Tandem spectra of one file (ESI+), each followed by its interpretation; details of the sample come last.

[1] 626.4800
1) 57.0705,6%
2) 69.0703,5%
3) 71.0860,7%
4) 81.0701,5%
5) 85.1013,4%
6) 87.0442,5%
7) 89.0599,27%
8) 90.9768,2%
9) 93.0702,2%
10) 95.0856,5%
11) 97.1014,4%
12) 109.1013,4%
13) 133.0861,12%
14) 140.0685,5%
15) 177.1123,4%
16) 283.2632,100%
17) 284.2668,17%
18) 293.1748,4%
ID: Likely CCCCCCCCCCCCCCCC(=O)OCCOCCOCCOCCOCCOCCOCCOCCO or a close isomer (C32H64O10, [M+NH4]+). Likely class: Fatty Acyls. (p = 0.75). Observed at 5.2 min.
Chance of each structure for C32H64O10 [M+NH4]+: CCCCCCCCCCCCCCCC(=O)OCCOCCOCCOCCOCCOCCOCCOCCO: 0.75; other: 0.25

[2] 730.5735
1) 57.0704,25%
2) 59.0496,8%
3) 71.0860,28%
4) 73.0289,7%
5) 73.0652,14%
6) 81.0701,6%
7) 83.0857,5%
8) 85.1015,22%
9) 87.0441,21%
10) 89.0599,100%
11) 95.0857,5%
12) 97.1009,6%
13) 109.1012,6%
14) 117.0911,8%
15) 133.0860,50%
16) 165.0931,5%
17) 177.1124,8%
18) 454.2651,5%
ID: Ion formula probably C37H80NO12+. (p = 0.58). Observed at 5.2 min.
Chance of each structure for C37H76O12 [M+NH4]+: CCCCCCCCCCCCCCCOCCOCCOCCOCCOCCOCCOCCOCCOCCOCCOCCO: 0.50; other: 0.50

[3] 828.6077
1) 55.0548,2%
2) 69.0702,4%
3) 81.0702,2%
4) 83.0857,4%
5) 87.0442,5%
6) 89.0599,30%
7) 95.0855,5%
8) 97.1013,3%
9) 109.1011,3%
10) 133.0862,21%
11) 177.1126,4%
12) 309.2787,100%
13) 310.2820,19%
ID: Tentatively CCCCCCCCC=CCCCCCCCC(=O)OCCOCCOCCOCCOCCOCCOCCOCCOCCOCCOCCOCCO or a related isomer (C42H82O14, [M+NH4]+). (p = 0.69). Observed at 5.2 min.
Chance of each structure for C42H82O14 [M+NH4]+: CCCCCCCCC=CCCCCCCCC(=O)OCCOCCOCCOCCOCCOCCOCCOCCOCCOCCOCCOCCO: 0.69; other: 0.31

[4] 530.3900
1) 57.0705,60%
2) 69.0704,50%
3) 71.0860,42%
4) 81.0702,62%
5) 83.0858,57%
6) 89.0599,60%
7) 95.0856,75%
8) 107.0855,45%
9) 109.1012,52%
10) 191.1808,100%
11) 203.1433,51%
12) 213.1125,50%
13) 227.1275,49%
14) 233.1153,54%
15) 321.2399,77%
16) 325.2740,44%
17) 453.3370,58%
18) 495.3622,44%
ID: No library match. Formula: undetermined. Small ions: 95.0856 C7H11+, 89.0599 C4H9O2+, 83.0858 C6H11+, 81.0702 C6H9+, 57.0705 C4H9+. Observed at 5.2 min.

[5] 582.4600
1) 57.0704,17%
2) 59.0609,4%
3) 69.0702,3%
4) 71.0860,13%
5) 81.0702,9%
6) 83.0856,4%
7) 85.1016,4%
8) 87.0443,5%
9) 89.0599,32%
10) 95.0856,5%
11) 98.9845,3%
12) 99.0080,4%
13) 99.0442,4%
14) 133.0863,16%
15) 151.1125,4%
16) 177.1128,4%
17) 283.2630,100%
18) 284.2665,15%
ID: Tentatively CCCCCCCCCCCCCCCC(=O)OCCOCCOCCOCCOCCOCCOCCO or a related isomer (C30H60O9, [M+NH4]+). (p = 0.70). Observed at 5.2 min.
Chance of each structure for C30H60O9 [M+NH4]+: CCCCCCCCCCCCCCCC(=O)OCCOCCOCCOCCOCCOCCOCCO: 0.70; other: 0.30

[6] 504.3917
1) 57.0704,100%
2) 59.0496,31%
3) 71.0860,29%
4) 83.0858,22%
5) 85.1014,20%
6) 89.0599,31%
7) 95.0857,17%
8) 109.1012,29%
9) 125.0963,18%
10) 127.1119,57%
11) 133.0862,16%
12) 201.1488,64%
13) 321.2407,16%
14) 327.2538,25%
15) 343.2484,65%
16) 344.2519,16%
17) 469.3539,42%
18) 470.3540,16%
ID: Ion formula probably C27H54NO7+. Observed at 5.2 min.

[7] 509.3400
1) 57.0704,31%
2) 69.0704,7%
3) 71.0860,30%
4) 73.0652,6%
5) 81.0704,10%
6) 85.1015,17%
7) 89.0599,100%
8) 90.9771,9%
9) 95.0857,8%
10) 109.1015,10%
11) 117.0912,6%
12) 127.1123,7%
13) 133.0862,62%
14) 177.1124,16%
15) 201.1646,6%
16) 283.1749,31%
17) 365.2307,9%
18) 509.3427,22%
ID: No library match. Formula: undetermined. Small ions: 133.0862 C6H13O3+, 89.0599 C4H9O2+, 85.1015 C6H13+, 71.0860 C5H11+, 57.0704 C4H9+. Observed at 5.2 min.

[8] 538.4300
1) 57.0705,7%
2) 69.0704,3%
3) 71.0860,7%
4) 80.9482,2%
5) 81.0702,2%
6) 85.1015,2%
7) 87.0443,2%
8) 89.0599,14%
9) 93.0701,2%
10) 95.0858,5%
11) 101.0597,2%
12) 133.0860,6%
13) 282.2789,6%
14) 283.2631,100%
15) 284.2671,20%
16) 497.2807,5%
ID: Tentatively CCCCCCCCCCCCCCCC(=O)OCCOCCOCCOCCOCCOCCO or a related isomer (C28H56O8, [M+NH4]+). (p = 0.59). Observed at 5.2 min.
Chance of each structure for C28H56O8 [M+NH4]+: CCCCCCCCCCCCCCCC(=O)OCCOCCOCCOCCOCCOCCO: 0.59; other: 0.41

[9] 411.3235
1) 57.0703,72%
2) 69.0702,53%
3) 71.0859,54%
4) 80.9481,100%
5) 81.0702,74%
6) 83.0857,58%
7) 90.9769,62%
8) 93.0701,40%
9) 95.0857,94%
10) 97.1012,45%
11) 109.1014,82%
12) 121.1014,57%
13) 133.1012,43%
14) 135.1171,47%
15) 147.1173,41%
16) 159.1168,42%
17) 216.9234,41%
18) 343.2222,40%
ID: Ion formula probably C28H43O2+. A better scan would help confirm this. (p = 0.86). Observed at 5.2 min.

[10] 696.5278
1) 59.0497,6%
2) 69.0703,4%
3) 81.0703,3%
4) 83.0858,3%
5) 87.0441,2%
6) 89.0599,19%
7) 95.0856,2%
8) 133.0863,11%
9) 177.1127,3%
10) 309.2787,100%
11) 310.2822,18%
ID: Tentatively CCCCCCCCC=CCCCCCCCC(=O)OCCOCCOCCOCCOCCOCCOCCOCCOCCO or a related isomer (C36H70O11, [M+NH4]+). Likely class: Fatty Acyls. (p = 0.65). Observed at 5.2 min.
Chance of each structure for C36H70O11 [M+NH4]+: CCCCCCCCC=CCCCCCCCC(=O)OCCOCCOCCOCCOCCOCCOCCOCCOCCO: 0.65; other: 0.35

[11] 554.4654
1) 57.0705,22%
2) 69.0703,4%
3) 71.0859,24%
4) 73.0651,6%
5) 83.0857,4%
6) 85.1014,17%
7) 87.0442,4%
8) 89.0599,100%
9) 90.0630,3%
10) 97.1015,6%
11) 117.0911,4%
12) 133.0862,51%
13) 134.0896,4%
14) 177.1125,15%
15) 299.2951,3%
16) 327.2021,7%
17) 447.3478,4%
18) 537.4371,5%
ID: Tentatively CCCCCCCCCCCCCCCOCCOCCOCCOCCOCCOCCOCCO or a related isomer (C29H60O8, [M+NH4]+). Likely class: Organooxygen compounds. (p = 0.65). Observed at 5.2 min.
Chance of each structure for C29H60O8 [M+NH4]+: CCCCCCCCCCCCCCCOCCOCCOCCOCCOCCOCCOCCO: 0.65; other: 0.35

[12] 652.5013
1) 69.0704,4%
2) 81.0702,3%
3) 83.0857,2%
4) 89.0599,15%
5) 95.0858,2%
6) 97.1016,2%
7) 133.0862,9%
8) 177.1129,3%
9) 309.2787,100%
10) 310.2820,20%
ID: Tentatively CCCCCCCCC=CCCCCCCCC(=O)OCCOCCOCCOCCOCCOCCOCCOCCO or a related isomer (C34H66O10, [M+NH4]+). Likely class: Fatty Acyls. (p = 0.59). Observed at 5.2 min.
Chance of each structure for C34H66O10 [M+NH4]+: CCCCCCCCC=CCCCCCCCC(=O)OCCOCCOCCOCCOCCOCCOCCOCCO: 0.59; other: 0.41

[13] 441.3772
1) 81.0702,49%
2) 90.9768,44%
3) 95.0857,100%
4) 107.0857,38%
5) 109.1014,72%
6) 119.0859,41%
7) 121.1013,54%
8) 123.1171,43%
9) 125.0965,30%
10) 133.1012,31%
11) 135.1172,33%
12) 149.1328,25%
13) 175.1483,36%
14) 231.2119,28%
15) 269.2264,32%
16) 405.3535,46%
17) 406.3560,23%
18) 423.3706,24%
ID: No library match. Formula: undetermined. Small ions: 123.1171 C9H15+, 121.1013 C9H13+, 109.1014 C8H13+, 95.0857 C7H11+, 81.0702 C6H9+. Observed at 5.3 min.

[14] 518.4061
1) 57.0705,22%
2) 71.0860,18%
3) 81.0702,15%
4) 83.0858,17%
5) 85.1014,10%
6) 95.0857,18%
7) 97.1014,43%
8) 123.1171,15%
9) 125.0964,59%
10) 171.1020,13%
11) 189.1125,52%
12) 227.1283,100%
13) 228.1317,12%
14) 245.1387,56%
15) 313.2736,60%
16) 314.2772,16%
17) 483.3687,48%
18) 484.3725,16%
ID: Ion formula probably C28H56NO7+. Observed at 5.3 min.

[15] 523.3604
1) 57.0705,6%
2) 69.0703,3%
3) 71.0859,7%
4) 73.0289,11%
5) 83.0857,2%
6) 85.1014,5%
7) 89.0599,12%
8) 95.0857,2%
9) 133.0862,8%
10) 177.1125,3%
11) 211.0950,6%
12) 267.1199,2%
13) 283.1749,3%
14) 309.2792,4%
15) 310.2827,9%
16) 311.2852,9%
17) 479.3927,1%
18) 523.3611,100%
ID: Ion formula probably C28H52NaO7+. Observed at 5.3 min.

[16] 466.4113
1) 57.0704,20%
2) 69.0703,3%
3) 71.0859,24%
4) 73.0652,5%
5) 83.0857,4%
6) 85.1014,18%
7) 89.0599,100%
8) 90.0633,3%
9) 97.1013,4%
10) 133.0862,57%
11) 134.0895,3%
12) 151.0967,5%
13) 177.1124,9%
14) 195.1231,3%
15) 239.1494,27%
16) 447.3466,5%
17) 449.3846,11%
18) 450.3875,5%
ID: Tentatively CCCCCCCCCCCCCCCOCCOCCOCCOCCOCCO or a related isomer (C25H52O6, [M+NH4]+). Likely class: Organooxygen compounds. (p = 0.55). Observed at 5.3 min.
Chance of each structure for C25H52O6 [M+NH4]+: CCCCCCCCCCCCCCCOCCOCCOCCOCCOCCO: 0.55; other: 0.45

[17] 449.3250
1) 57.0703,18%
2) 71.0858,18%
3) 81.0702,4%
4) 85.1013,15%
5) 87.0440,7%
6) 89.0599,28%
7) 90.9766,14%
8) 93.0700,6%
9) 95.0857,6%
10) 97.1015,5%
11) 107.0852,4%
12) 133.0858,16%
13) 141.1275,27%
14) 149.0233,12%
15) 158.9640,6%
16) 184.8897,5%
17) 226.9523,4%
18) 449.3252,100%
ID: Ion formula probably C25H46NaO5+. (p = 0.59). Observed at 5.3 min.

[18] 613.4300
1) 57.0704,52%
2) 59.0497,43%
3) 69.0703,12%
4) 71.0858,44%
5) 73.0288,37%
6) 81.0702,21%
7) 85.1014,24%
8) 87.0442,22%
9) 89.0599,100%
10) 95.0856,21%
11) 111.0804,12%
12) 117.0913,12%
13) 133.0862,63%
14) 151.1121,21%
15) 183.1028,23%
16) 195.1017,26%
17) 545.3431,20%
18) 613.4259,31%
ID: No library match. Candidate ion formulas, none certain: C34H61O9+ 0.61. The first would be C34H60O9 as [M+H]+. Small ions: 133.0862 C6H13O3+, 89.0599 C4H9O2+, 71.0858 C5H11+, 59.0497 C3H7O+, 57.0704 C4H9+. Observed at 5.3 min.

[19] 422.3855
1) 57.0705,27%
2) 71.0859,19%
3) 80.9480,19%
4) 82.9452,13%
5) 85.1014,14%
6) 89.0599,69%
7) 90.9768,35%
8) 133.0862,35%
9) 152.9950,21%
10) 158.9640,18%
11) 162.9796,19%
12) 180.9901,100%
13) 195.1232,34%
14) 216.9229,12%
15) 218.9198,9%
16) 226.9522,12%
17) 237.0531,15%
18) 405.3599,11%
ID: Composition C23H52NO5+; not identified further. A better scan would help confirm this. Some main peaks are unassigned, so the spectrum may be mixed. Observed at 5.3 min.

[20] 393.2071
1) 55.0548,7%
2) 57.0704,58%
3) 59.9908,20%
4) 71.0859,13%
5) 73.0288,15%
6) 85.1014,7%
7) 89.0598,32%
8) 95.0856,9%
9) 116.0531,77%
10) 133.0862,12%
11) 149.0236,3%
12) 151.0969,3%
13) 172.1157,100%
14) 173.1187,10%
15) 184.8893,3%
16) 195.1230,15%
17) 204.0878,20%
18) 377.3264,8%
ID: Ion formula probably C16H34NaO9+. This ion alone may not settle the call. Some main peaks are unassigned, so the spectrum may be mixed. Observed at 5.3 min.

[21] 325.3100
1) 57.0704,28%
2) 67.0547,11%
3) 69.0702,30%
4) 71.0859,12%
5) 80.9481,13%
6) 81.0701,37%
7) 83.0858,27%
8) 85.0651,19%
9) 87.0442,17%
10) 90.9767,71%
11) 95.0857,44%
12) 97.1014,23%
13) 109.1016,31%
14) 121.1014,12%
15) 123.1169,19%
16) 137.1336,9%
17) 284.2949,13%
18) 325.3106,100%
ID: Composition C21H41O2+; not identified further. Likely class: Fatty Acyls. (p = 1.00). Observed at 5.3 min.

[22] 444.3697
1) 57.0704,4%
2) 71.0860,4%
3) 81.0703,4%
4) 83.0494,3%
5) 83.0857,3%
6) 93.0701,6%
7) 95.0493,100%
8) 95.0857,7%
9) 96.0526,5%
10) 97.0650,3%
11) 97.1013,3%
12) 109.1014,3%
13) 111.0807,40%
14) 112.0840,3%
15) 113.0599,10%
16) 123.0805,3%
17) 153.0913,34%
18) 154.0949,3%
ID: Ion formula probably C25H50NO5+. (p = 0.69). Observed at 5.3 min.

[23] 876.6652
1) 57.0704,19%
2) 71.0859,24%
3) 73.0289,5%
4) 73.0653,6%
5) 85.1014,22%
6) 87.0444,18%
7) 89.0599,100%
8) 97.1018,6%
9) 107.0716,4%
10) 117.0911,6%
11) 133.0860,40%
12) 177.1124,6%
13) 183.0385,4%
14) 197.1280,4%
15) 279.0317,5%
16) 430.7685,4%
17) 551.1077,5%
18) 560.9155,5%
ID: Tentatively CCCCCCCCCCCCCCCCOCCOCCOCCOCCOCCOCCOCCOCCOCCOCCOCCOCCOCCOCCO or a related isomer (C44H90O15, [M+NH4]+). Likely class: Organooxygen compounds. (p = 0.59). Observed at 5.3 min.
Chance of each structure for C44H90O15 [M+NH4]+: CCCCCCCCCCCCCCCCOCCOCCOCCOCCOCCOCCOCCOCCOCCOCCOCCOCCOCCOCCO: 0.59; other: 0.41

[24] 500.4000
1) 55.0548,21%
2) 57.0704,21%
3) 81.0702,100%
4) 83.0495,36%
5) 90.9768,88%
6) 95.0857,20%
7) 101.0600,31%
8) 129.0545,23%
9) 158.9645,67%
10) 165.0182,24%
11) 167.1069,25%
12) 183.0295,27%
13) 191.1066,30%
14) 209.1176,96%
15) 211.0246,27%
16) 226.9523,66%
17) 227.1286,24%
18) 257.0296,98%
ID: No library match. Formula: undetermined. Small ions: 101.0600 C5H9O2+, 83.0495 C5H7O+, 81.0702 C6H9+, 57.0704 C4H9+, 55.0548 C4H7+. Observed at 5.3 min.

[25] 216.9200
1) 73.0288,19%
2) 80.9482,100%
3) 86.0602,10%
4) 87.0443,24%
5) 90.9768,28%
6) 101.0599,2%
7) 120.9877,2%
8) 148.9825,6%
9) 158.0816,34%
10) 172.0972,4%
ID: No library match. Formula: undetermined. Observed at 5.3 min.

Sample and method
Source: Homo sapiens
Acquired on: Q Exactive
This injection: time: day 0; method: C18 reverse phase, positive ESI, Q Exactive; extract: ethanol-water (9:1); material: arm skin swab
